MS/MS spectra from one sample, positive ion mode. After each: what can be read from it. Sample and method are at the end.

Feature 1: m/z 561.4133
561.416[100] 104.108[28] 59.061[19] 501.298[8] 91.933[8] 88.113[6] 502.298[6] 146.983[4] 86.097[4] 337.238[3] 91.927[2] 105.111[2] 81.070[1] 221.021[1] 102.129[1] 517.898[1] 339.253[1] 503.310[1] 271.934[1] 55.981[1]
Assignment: Low-mass fragments fit 104.108 C5H14NO+, 88.113 C5H14N+, 86.097 C5H12N+, 59.061 C2H7N2+. Possible markers: 104.108 (choline). Eluted at 5.6 min.

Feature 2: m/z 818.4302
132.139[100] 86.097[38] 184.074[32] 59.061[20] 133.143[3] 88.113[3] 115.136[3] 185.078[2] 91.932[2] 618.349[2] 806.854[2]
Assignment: Low-mass fragments fit 132.139 C7H18NO+, 86.097 C5H12N+, 59.061 C2H7N2+. Eluted at 5.6 min.

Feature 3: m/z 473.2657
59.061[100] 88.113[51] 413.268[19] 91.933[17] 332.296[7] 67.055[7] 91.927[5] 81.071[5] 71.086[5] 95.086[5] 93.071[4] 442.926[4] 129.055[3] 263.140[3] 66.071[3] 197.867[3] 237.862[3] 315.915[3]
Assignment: Low-mass fragments fit 88.113 C5H14N+, 81.071 C6H9+, 67.055 C5H7+, 59.061 C2H7N2+. Ranked ion formulas (unconfirmed): C26H37N2O6+ (67% of fragment height). Eluted at 5.5 min.

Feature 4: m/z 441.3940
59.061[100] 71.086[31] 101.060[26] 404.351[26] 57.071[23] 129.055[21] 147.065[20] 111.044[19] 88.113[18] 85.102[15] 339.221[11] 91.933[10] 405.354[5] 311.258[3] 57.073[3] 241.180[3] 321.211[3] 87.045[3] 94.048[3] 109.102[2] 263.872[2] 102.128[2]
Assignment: Likely formula C27H52O4 ([M+H]+, ion C27H53O4+). Eluted at 5.4 min.

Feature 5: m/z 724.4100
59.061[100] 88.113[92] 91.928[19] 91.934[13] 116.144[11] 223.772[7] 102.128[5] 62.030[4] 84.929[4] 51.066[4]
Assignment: Low-mass fragments fit 116.144 C7H18N+, 88.113 C5H14N+, 59.061 C2H7N2+. Eluted at 5.5 min.

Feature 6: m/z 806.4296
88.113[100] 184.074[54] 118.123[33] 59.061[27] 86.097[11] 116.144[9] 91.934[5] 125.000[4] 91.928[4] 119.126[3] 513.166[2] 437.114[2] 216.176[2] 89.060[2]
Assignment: Low-mass fragments fit 118.123 C6H16NO+, 116.144 C7H18N+, 88.113 C5H14N+, 86.097 C5H12N+, 59.061 C2H7N2+. Eluted at 5.6 min.

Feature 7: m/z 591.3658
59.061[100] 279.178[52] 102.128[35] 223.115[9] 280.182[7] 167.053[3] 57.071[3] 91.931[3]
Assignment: Low-mass fragments fit 102.128 C6H16N+, 59.061 C2H7N2+. Eluted at 5.5 min.

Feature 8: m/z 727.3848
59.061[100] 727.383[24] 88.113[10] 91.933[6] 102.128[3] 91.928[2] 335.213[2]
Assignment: Low-mass fragments fit 88.113 C5H14N+, 59.061 C2H7N2+. Eluted at 5.5 min.

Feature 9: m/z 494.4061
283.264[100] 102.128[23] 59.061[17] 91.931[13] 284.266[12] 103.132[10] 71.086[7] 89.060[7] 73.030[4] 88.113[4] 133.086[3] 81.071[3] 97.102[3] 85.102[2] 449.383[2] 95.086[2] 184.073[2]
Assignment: Ion formula probably C26H56NO7+. Some main peaks are unassigned, so the spectrum may be mixed. Eluted at 5.4 min.

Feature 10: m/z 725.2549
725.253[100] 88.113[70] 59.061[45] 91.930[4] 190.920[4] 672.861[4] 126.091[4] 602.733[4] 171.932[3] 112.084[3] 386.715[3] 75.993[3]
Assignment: Low-mass fragments fit 88.113 C5H14N+, 59.061 C2H7N2+. Eluted at 5.5 min.

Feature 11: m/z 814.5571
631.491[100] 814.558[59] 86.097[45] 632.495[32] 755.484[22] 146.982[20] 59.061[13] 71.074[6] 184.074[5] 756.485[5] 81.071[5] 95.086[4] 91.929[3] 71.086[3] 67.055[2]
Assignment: Probably PC 34:1;O2, C42H82NO10P, as [M+Na]+. Eluted at 5.5 min.
Assigned peaks: 81.071 C6H9+ | 86.097 C5H12N+ | 95.086 C7H11+ | 146.982 C2H5NaO4P+ | 755.484 C39H73NaO10P+ | 814.558 C42H82NNaO10P+ precursor

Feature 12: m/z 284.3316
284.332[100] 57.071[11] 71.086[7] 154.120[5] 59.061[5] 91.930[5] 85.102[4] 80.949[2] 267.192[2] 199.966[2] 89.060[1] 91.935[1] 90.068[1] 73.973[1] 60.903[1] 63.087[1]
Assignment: Ion formula C19H42N+; adduct and structure open. Eluted at 5.6 min.

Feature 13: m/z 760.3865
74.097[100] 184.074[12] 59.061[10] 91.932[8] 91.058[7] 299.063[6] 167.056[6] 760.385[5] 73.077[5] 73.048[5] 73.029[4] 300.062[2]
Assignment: Low-mass fragments fit 74.097 C4H12N+, 59.061 C2H7N2+. Eluted at 5.5 min.

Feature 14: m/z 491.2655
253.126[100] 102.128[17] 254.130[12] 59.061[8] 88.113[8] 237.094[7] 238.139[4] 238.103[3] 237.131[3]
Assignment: Low-mass fragments fit 102.128 C6H16N+, 88.113 C5H14N+, 59.061 C2H7N2+. Eluted at 5.5 min.

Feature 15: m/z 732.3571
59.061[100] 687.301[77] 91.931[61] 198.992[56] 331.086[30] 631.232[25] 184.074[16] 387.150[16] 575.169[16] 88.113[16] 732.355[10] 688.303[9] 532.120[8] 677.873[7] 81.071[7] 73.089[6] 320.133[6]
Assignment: Neutral losses: C2H7N to 687.301. Low-mass fragments fit 88.113 C5H14N+, 81.071 C6H9+, 59.061 C2H7N2+. Eluted at 5.5 min.

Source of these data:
Organism or sample type: Homo sapiens
Acquired on: Q-Exactive
Preparation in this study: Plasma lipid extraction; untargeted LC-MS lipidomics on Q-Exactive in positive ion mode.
Material: plasma
Method: positive mode LC-MS, Q-Exactive
Clinical group: early-stage lung cancer
Project: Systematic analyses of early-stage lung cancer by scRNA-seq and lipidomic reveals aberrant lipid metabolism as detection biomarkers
